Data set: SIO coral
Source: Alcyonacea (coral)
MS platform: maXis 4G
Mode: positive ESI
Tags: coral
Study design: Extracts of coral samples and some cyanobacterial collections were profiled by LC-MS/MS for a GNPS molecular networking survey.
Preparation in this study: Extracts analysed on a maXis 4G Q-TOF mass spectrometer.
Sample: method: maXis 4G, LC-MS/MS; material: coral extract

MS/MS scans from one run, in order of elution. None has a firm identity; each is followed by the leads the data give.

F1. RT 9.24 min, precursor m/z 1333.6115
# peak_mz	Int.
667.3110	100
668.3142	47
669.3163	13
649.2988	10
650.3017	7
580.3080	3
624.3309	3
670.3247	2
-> Tentative composition C76H85N8O14+. Another ion of the same compound would help confirm this. Some main peaks are unassigned, so the spectrum may be mixed.

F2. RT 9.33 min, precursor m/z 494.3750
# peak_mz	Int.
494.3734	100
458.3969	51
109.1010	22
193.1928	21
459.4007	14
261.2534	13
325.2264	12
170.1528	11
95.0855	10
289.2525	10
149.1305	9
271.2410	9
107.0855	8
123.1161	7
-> Mass differences fit HCl to 458.3969. Fragments with one fitting formula: 123.1161 C9H15+, 109.1010 C8H13+, 107.0855 C8H11+, 95.0855 C7H11+.

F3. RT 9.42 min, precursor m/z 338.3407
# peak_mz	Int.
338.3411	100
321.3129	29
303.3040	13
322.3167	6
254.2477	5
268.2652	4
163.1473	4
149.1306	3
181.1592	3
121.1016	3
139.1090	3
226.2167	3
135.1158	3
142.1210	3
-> A weak lead: FA 22:1 amide, C22H43NO, [M+H]+. Confidence 0.57.
Fragment ions: 121.1016 C9H13+; 135.1158 C10H15+; 163.1473 C12H19+; 226.2167 C14H28NO+; 254.2477 C16H32NO+ loss of C6H12; 303.3040 C22H39+ loss of H2O + NH3; 321.3129 C22H41O+ loss of NH3; 338.3411 precursor

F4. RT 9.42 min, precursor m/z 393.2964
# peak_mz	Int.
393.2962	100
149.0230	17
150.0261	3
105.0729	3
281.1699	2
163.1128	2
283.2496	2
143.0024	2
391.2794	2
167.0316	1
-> Likely formula C22H42O4 ([M+Na]+, ion C22H42NaO4+).

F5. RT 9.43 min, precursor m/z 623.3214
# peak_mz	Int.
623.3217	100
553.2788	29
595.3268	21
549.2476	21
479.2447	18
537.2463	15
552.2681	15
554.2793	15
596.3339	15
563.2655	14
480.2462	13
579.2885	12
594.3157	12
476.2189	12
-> Likely formula C37H42N4O5 ([M+H]+, ion C37H43N4O5+). Likely class: Tetrapyrroles and derivatives. Confidence 0.80.
Chance of each structure for C37H42N4O5 [M+H]+: C=Cc1c2[nH]c(c1C)C=C1NC(=C3c4[nH]c(c(C)c4C(=O)C3C(=O)OC)C=c3[nH]c(c(C)c3CC)=C2)C(CCC(=O)OCC)C1C (14%); CCc1c2c3[nH]c1cc1nc(cc4[nH]c(c(C)c5nc(c3C=C2O)C(CCC(=O)O)C5C)c(C)c4C(C)O)C(C=O)=C1CC(C)C (7%); CCc1c2c3[nH]c1cc1nc(cc4nc(c(C)c5[nH]c(c3C=C2O)C(CCC(=O)O)C5C)C(C)=C4C(C)O)C(C=O)=C1CC(C)C (5%); something else (74%)
Fragment ions: 480.2462 C27H34N3O5+; 537.2463 C32H33N4O4+ loss of C5H10O; 549.2476 C33H33N4O4+ loss of C4H10O; 553.2788 C33H37N4O4+ loss of C4H6O; 563.2655 C34H35N4O4+ loss of C3H8O; 594.3157 C36H42N4O4+•; 595.3268 C36H43N4O4+ loss of CO; 623.3217 precursor

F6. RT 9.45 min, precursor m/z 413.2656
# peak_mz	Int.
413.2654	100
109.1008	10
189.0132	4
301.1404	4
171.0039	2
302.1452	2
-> Tentatively Diisooctyl phthalate, CC(C)CCCCCOC(=O)c1ccccc1C(=O)OCCCCCC(C)C or a related isomer (C24H38O4, [M+Na]+). Confidence 0.53.
Chance of each structure for C24H38O4 [M+Na]+: Diisooctyl phthalate, CC(C)CCCCCOC(=O)c1ccccc1C(=O)OCCCCCC(C)C (37%); Dioctyl Phthalate, CCCCCCCCOC(=O)c1ccccc1C(=O)OCCCCCCCC (16%); something else (47%)
Fragment ions: 109.1008 C8H13+; 301.1404 C16H22NaO4+; 413.2654 precursor

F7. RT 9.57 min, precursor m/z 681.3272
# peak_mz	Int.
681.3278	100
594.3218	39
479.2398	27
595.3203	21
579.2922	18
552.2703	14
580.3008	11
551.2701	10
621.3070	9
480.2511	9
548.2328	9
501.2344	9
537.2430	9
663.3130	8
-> Mass differences fit C2H4O2 to 621.3070. Tentative formulas, best first: C39H45N4O7+, score 0.13.

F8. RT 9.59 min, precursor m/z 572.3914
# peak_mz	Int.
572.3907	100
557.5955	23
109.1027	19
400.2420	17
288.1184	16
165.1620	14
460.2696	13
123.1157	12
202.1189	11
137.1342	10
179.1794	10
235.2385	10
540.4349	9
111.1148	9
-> Fragments with one fitting formula: 123.1157 C9H15+.

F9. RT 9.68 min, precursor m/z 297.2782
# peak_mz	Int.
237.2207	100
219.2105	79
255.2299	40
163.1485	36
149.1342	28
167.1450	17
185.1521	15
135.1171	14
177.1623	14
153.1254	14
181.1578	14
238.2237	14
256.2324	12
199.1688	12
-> A weak lead: FA 16:1 ester of isopropanol, C19H36O2, [M+H]+. Confidence 0.54.
Fragment ions: 135.1171 C10H15+; 163.1485 C12H19+; 181.1578 C12H21O+; 185.1521 C11H21O2+; 199.1688 C12H23O2+ loss of C7H14; 219.2105 C16H27+ loss of C3H10O2; 237.2207 C16H29O+ loss of C3H8O; 255.2299 C16H31O2+ loss of C3H6

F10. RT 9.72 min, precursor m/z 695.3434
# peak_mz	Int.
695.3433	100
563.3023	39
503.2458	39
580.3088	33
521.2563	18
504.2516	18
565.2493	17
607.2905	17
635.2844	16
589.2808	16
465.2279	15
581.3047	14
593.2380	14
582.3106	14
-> Mass differences fit C5H8O4 to 563.3023. Tentative formulas, best first: C40H47N4O7+, score 0.13.

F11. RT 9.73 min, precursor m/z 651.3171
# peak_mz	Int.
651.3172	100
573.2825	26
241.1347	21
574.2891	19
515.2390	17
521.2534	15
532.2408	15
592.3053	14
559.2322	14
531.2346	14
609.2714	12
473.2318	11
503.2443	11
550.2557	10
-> Tentative composition C38H43N4O6+. Confidence 0.57.
Chance of each structure for C38H42N4O6 [M+H]+: C=Cc1c2[nH]c(c1C)C=C1NC(=C3c4[nH]c(c(C)c4C(=O)C3C(=O)OC)C=c3[nH]c(c(C=O)c3CC)=C2)C(CCC(=O)OCCC)C1C (14%); C=CCOC(=O)CCC1C2=C3c4[nH]c(c(C)c4C4(O)OC34C(=O)OC)C=c3[nH]c(c(C)c3CC)=Cc3[nH]c(c(C)c3C=C)C=C(N2)C1C (8%); something else (78%)
Fragment ions: 515.2390 C32H35O6+; 521.2534 C32H33N4O3+; 532.2408 C30H34N3O6+; 550.2557 C35H36NO5+; 559.2322 C36H33NO5+•; 573.2825 C36H37N4O3+ loss of C2H6O3; 574.2891 C33H40N3O6+ loss of C5H3N; 609.2714 C35H37N4O6+ loss of C3H6; 651.3172 precursor

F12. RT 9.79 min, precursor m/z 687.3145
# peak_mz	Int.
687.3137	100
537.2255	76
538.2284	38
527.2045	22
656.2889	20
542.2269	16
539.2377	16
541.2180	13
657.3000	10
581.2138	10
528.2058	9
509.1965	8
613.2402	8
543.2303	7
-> Tentative composition C39H44N4NaO6+. Another ion of the same compound would help confirm this. Confidence 0.68.
Fragment ions: 527.2045 C31H28N4NaO3+; 538.2284 C30H33N3NaO5+; 541.2180 C32H30N4NaO3+; 613.2402 C35H34N4NaO5+ loss of C4H10O; 657.3000 C38H42N4NaO5+ loss of CH2O; 687.3137 precursor

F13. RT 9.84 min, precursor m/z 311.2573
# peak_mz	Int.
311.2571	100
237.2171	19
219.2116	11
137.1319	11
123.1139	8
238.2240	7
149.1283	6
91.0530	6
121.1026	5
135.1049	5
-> Likely formula C19H34O3 ([M+H]+, ion C19H35O3+).

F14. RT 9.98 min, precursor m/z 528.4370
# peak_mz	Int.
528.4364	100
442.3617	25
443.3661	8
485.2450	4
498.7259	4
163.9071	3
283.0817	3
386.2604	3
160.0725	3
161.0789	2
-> Tentative composition C32H59NNaO3+. Another ion of the same compound would help confirm this. Confidence 0.72.
Fragment ions: 160.0725 C8H11NNaO+; 442.3617 C27H49NNaO2+ loss of C5H10O; 528.4364 precursor

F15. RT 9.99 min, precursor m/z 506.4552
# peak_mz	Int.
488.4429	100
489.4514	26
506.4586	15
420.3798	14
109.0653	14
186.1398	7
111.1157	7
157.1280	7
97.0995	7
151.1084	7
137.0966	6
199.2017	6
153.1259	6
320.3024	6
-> Tentative composition C32H60NO3+. Confidence 0.73.
Fragment ions: 109.0653 C7H9O+; 111.1157 C8H15+; 137.0966 C9H13O+; 488.4429 C32H58NO2+ loss of H2O; 489.4514 C32H59NO2+•; 506.4586 precursor

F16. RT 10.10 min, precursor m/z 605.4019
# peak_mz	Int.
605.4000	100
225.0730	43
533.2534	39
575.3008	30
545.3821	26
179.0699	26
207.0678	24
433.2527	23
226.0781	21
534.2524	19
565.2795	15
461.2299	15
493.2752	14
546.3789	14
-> Tentative composition C33H58NaO8+.

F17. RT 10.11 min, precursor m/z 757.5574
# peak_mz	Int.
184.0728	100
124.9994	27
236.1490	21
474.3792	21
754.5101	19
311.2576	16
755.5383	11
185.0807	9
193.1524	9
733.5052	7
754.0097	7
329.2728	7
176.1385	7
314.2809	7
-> A weak lead: PC 34:3, C42H78NO8P, [M+H]+. What was isolated is the M+1 isotope of that ion. Confidence 0.67.

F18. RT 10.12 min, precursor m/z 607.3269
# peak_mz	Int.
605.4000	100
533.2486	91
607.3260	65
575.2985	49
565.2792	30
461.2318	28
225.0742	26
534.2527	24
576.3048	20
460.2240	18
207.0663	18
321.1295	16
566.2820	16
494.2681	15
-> Mass differences fit CH4O to 575.2985, C3H6 to 565.2792.

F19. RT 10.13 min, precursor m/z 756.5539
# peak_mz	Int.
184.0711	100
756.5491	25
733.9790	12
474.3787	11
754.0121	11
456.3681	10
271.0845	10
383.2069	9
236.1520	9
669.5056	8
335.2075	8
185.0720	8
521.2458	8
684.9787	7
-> Tentative composition C42H79NO8P+.

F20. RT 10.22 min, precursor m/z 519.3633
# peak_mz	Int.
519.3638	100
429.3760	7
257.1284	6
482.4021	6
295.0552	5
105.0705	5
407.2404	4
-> Tentative composition C29H52NaO6+. This scan alone may not settle the call.

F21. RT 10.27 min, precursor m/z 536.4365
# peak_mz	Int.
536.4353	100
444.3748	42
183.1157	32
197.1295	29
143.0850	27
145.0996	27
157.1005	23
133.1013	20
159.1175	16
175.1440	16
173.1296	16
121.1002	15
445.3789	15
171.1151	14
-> Fragments with one fitting formula: 157.1005 C12H13+, 143.0850 C11H11+, 133.1013 C10H13+, 121.1002 C9H13+.

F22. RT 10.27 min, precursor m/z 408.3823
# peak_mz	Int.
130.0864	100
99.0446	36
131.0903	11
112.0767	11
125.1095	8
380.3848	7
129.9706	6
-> Tentative formulas, best first: C26H50NO2+, score 0.72. If right, neutral C26H49NO2, [M+H]+. Under C26H50NO2+: peaks explained: 130.0864 C6H12NO2+, 99.0446 C5H7O2+.

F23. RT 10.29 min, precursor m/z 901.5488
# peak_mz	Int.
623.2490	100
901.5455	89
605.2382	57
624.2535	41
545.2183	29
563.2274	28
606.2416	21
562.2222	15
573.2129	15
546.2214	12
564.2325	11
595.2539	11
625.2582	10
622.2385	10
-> Likely formula C55H72N4O7 ([M+H]+, ion C55H73N4O7+). Confidence 0.88.
Chance of each structure for C55H72N4O7 [M+H]+: C=Cc1c(C)c2cc3nc(c4c5[nH]c(cc6nc(cc1[nH]2)C(C=O)=C6CC)c(C)c5C(=O)C4(O)C(=O)OC)C(CCC(=O)OCC=C(C)CCCC(C)CCCC(C)CCCC(C)C)C3C (25%); something else (75%)
Fragment ions: 545.2183 C33H29N4O4+; 562.2222 C35H32NO6+; 563.2274 C33H31N4O5+; 573.2129 C34H29N4O5+; 595.2539 C34H35N4O6+; 605.2382 C35H33N4O6+; 623.2490 C35H35N4O7+; 901.5455 precursor

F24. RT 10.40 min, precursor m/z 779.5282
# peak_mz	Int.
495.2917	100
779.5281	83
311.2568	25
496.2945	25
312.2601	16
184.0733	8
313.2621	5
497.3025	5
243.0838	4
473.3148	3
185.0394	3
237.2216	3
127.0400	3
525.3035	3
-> Tentative composition C41H77N2NaO8P+. Another ion of the same compound would help confirm this.

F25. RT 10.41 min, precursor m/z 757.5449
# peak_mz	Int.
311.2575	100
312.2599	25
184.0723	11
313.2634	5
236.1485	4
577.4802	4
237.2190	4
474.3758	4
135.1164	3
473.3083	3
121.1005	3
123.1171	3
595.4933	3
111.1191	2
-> Likely formula C41H74NO8P ([M+NH4]+, ion C41H78N2O8P+). Likely class: Glycerophospholipids. Confidence 0.77.
Fragment ions: 184.0723 C5H15NO4P+; 236.1485 C10H22NO5+; 311.2575 C19H35O3+; 577.4802 C36H65O5+

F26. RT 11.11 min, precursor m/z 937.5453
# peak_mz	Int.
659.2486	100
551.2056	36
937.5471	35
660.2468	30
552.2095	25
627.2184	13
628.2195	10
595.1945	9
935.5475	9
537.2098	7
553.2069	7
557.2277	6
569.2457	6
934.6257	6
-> Tentative composition C56H74N4NaO7+. Another ion of the same compound would help confirm this.

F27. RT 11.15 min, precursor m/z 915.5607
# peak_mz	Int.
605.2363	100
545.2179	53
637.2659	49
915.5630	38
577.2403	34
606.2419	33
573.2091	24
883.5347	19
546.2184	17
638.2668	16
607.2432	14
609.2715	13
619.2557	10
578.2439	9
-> Tentative composition C56H75N4O7+. Confidence 0.71.
Chance of each structure for C56H74N4O7 [M+H]+: C=Cc1c(C)c2cc3nc(c4c5nc(cc6[nH]c(cc1[nH]2)c(C)c6CC)C(C)=C5C(=O)OC4(OC)C(=O)OC)C(CCC(=O)OCC=C(C)CCCC(C)CCCC(C)CCCC(C)C)=C3C (14%); something else (86%)
Fragment ions: 545.2179 C33H29N4O4+; 573.2091 C34H29N4O5+; 577.2403 C34H33N4O5+; 605.2363 C35H33N4O6+; 609.2715 C35H37N4O6+; 619.2557 C36H35N4O6+; 637.2659 C36H37N4O7+; 883.5347 C55H71N4O6+ loss of CH4O; 915.5630 precursor

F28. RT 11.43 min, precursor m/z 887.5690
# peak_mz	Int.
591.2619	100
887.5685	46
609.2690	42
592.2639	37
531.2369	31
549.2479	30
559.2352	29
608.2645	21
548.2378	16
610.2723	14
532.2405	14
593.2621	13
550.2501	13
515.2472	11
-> Tentative composition C55H75N4O6+. This scan alone may not settle the call. Confidence 0.71.
Chance of each structure for C55H74N4O6 [M+H]+: Bacteriochlorophyll B, CC=C1c2cc3[nH]c4c(c3C)C(=O)C(C(=O)OC)c4c3nc(cc4[nH]c(cc(n2)C1C)c(C(C)=O)c4C)C(C)C3CCC(=O)OCC=C(C)CCCC(C)CCCC(C)CCCC(C)C (12%); C=Cc1c2[nH]c(c1C)C=C1NC(=C3c4[nH]c(c(C)c4C(=O)C3C(=O)OC)C=c3[nH]c(c(C=O)c3CC)=C2)C(CCC(=O)OCC=C(C)CCCC(C)CCCC(C)CCCC(C)C)C1C (4%); C=Cc1c(=CO)c2cc3nc(c4c5nc(cc6[nH]c(cc1[nH]2)c(C)c6CC)=C(C)C5=C(O)C4C(=O)OC)C(CCC(=O)OCC=C(C)CCCC(C)CCCC(C)CCCC(C)C)C3C (3%); something else (81%)
Fragment ions: 531.2369 C33H31N4O3+; 548.2378 C33H32N4O4+•; 549.2479 C33H33N4O4+; 559.2352 C34H31N4O4+; 591.2619 C37H37NO6+•; 593.2621 C36H37N2O6+; 609.2690 C35H37N4O6+; 887.5685 precursor

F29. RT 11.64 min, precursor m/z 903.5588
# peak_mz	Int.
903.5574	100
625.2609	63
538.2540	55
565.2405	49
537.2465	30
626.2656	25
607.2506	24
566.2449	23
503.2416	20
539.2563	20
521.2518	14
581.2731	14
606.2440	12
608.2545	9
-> Tentative composition C55H75N4O7+. Another ion of the same compound would help confirm this. Confidence 0.50.
Fragment ions: 537.2465 C32H33N4O4+; 538.2540 C29H36N3O7+; 565.2405 C33H33N4O5+; 581.2731 C34H37N4O5+; 606.2440 C37H36NO7+; 607.2506 C35H35N4O6+; 625.2609 C35H37N4O7+; 903.5574 precursor

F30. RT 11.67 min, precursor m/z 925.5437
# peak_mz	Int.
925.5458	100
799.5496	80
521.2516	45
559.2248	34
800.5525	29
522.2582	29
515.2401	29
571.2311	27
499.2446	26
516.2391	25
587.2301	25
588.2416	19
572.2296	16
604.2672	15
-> Tentatively C=Cc1c(C)c2cc3nc(c4c5nc(cc6[nH]c(cc1[nH]2)c(C)c6CC)C(C)=C5C(=O)OC4(O)C(=O)OC)C(CCC(=O)OCC=C(C)CCCC(C)CCCC(C)CCCC(C)C)C3C or a related isomer (C55H74N4O7, [M+Na]+). Confidence 0.66.
Chance of each structure for C55H74N4O7 [M+Na]+: C=Cc1c(C)c2cc3nc(c4c5nc(cc6[nH]c(cc1[nH]2)c(C)c6CC)C(C)=C5C(=O)OC4(O)C(=O)OC)C(CCC(=O)OCC=C(C)CCCC(C)CCCC(C)CCCC(C)C)C3C (66%); something else (34%)
Fragment ions: 559.2248 C29H34N3NaO7+•; 572.2296 C36H32N2O5+•; 587.2301 C35H31N4O5+; 925.5458 precursor

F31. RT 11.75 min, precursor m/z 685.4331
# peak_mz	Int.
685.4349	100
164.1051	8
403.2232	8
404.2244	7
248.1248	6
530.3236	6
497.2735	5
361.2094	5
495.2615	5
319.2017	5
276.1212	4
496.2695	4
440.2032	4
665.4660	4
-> Tentative composition C42H63NaO4P+. Another ion of the same compound would help confirm this.
